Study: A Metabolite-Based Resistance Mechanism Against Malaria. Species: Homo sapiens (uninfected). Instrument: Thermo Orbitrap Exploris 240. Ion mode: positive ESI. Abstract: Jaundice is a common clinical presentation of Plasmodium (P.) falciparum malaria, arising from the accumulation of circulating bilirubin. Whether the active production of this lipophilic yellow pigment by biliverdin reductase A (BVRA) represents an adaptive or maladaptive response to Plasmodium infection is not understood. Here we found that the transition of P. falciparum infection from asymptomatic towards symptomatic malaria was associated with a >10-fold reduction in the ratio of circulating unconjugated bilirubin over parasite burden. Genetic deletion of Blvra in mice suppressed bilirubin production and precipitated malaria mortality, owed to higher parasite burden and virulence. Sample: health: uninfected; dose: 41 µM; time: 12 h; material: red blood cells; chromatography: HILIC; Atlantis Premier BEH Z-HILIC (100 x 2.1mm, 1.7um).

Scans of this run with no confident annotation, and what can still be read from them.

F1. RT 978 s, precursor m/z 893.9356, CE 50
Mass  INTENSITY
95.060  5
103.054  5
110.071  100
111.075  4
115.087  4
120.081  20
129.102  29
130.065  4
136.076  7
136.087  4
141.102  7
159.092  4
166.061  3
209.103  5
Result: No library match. No formula scored well. Small ions: 141.102 C7H13N2O+, 136.076 C8H10NO+, 129.102 C6H13N2O+, 120.081 C8H10N+, 110.071 C5H8N3+, 103.054 C8H7+, 95.060 C5H7N2+. Often a marker: 120.081 (phenylalanine immonium), 110.071 (histidine immonium); isomers are possible. The spectrum may be mixed.

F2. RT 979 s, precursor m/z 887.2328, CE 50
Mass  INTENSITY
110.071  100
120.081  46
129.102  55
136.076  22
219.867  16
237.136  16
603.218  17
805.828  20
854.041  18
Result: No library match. No formula scored well. Small ions: 129.102 C6H13N2O+, 120.081 C8H10N+, 110.071 C5H8N3+. Often a marker: 120.081 (phenylalanine immonium), 110.071 (histidine immonium); isomers are possible. The spectrum may be mixed.

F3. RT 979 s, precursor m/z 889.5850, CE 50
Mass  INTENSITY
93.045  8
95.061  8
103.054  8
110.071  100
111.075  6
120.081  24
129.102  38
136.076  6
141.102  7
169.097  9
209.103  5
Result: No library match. No formula scored well. Small ions: 169.097 C8H13N2O2+, 141.102 C7H13N2O+, 129.102 C6H13N2O+, 120.081 C8H10N+, 110.071 C5H8N3+, 103.054 C8H7+, 95.061 C5H7N2+, 93.045 C5H5N2+. Often a marker: 120.081 (phenylalanine immonium), 110.071 (histidine immonium); isomers are possible. The spectrum may be mixed.

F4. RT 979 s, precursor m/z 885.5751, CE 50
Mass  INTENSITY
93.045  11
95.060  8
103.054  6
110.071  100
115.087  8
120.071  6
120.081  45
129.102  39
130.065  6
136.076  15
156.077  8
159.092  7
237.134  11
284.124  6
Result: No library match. No formula scored well. Small ions: 136.076 C8H10NO+, 130.065 C9H8N+, 129.102 C6H13N2O+, 120.081 C8H10N+, 115.087 C5H11N2O+, 110.071 C5H8N3+, 103.054 C8H7+, 95.060 C5H7N2+, 93.045 C5H5N2+. Often a marker: 136.076 (tyrosine immonium), 120.081 (phenylalanine immonium), 110.071 (histidine immonium); isomers are possible. The spectrum may be mixed.

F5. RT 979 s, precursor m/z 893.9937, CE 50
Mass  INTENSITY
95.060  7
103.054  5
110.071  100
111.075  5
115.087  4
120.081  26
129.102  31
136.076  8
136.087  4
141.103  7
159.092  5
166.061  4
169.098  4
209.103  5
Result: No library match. No formula scored well. Small ions: 141.103 C7H13N2O+, 136.076 C8H10NO+, 129.102 C6H13N2O+, 120.081 C8H10N+, 110.071 C5H8N3+, 95.060 C5H7N2+. Often a marker: 120.081 (phenylalanine immonium), 110.071 (histidine immonium); isomers are possible. The spectrum may be mixed.

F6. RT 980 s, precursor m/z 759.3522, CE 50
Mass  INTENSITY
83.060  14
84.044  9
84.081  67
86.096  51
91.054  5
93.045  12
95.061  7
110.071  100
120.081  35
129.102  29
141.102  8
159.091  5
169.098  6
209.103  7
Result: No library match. Formula candidates: C29H56N6O15P+, score 0.28. Small ions: 159.091 C10H11N2+, 141.102 C7H13N2O+, 129.102 C6H13N2O+, 120.081 C8H10N+, 110.071 C5H8N3+, 95.061 C5H7N2+, 93.045 C5H5N2+, 91.054 C7H7+, 86.096 C5H12N+, 84.081 C5H10N+, 84.044 C4H6NO+, 83.060 C4H7N2+. Often a marker: 120.081 (phenylalanine immonium), 110.071 (histidine immonium), 86.096 (leucine or isoleucine immonium); isomers are possible. The spectrum may be mixed.

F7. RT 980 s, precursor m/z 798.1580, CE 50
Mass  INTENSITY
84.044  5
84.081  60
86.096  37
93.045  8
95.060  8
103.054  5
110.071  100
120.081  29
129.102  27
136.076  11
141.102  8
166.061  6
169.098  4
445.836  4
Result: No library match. No formula scored well. Small ions: 141.102 C7H13N2O+, 129.102 C6H13N2O+, 120.081 C8H10N+, 110.071 C5H8N3+, 103.054 C8H7+, 95.060 C5H7N2+, 93.045 C5H5N2+, 86.096 C5H12N+, 84.081 C5H10N+, 84.044 C4H6NO+. Often a marker: 120.081 (phenylalanine immonium), 110.071 (histidine immonium), 86.096 (leucine or isoleucine immonium); isomers are possible. The spectrum may be mixed.

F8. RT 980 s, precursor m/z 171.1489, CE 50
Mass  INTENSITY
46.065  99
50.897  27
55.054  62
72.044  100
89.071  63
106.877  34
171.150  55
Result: Likely 3-Cyclohexyl-1,1-dimethylurea, CN(C)C(=O)NC1CCCCC1 (C9H18N2O, [M+H]+). Estimated probability 0.90.
Ranked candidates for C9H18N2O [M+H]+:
3-Cyclohexyl-1,1-dimethylurea, CN(C)C(=O)NC1CCCCC1 90%
something else 10%
Fragment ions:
171.150 = C9H19N2O+ (precursor)
89.071 = C3H9N2O+
72.044 = C3H6NO+
55.054 = C4H7+
46.065 = C2H8N+

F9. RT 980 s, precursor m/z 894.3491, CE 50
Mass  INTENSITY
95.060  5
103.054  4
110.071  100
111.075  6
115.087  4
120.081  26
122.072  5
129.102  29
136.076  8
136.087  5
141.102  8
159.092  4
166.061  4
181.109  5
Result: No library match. No formula scored well. Small ions: 141.102 C7H13N2O+, 136.076 C8H10NO+, 129.102 C6H13N2O+, 120.081 C8H10N+, 110.071 C5H8N3+, 95.060 C5H7N2+. Often a marker: 120.081 (phenylalanine immonium), 110.071 (histidine immonium); isomers are possible. The spectrum may be mixed.

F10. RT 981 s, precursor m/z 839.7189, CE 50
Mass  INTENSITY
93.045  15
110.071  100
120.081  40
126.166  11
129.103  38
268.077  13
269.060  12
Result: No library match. No formula scored well. Small ions: 120.081 C8H10N+, 110.071 C5H8N3+, 93.045 C5H5N2+. Often a marker: 120.081 (phenylalanine immonium), 110.071 (histidine immonium); isomers are possible. The spectrum may be mixed.

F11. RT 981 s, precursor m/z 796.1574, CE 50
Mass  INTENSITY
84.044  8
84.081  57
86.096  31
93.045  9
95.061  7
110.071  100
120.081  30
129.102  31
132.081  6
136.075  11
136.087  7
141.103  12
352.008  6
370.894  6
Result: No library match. No formula scored well. Small ions: 141.103 C7H13N2O+, 136.087 C7H10N3+, 136.075 C8H10NO+, 132.081 C9H10N+, 129.102 C6H13N2O+, 120.081 C8H10N+, 110.071 C5H8N3+, 93.045 C5H5N2+, 86.096 C5H12N+, 84.081 C5H10N+, 84.044 C4H6NO+. Often a marker: 120.081 (phenylalanine immonium), 110.071 (histidine immonium), 86.096 (leucine or isoleucine immonium); isomers are possible. The spectrum may be mixed.

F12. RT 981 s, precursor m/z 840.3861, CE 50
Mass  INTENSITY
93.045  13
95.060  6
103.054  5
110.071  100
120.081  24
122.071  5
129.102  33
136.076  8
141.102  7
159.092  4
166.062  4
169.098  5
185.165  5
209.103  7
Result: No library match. No formula scored well. Small ions: 141.102 C7H13N2O+, 136.076 C8H10NO+, 129.102 C6H13N2O+, 120.081 C8H10N+, 110.071 C5H8N3+, 103.054 C8H7+, 95.060 C5H7N2+, 93.045 C5H5N2+. Often a marker: 120.081 (phenylalanine immonium), 110.071 (histidine immonium); isomers are possible. The spectrum may be mixed.

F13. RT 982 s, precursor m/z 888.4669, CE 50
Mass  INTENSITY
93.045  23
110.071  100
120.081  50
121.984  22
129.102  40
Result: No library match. No formula scored well. Small ions: 129.102 C6H13N2O+, 120.081 C8H10N+, 110.071 C5H8N3+, 93.045 C5H5N2+. Often a marker: 120.081 (phenylalanine immonium), 110.071 (histidine immonium); isomers are possible. The spectrum may be mixed.

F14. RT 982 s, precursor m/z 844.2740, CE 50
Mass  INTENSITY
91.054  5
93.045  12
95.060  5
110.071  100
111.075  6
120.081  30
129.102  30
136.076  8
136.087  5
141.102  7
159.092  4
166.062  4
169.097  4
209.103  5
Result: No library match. No formula scored well. Small ions: 141.102 C7H13N2O+, 136.076 C8H10NO+, 129.102 C6H13N2O+, 120.081 C8H10N+, 110.071 C5H8N3+, 93.045 C5H5N2+. Often a marker: 120.081 (phenylalanine immonium), 110.071 (histidine immonium); isomers are possible. The spectrum may be mixed.

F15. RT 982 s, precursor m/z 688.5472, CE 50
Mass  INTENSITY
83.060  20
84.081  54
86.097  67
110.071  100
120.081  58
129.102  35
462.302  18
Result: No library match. No formula scored well. Small ions: 129.102 C6H13N2O+, 120.081 C8H10N+, 110.071 C5H8N3+, 86.097 C5H12N+, 84.081 C5H10N+, 83.060 C4H7N2+. Often a marker: 120.081 (phenylalanine immonium), 110.071 (histidine immonium), 86.097 (leucine or isoleucine immonium); isomers are possible.
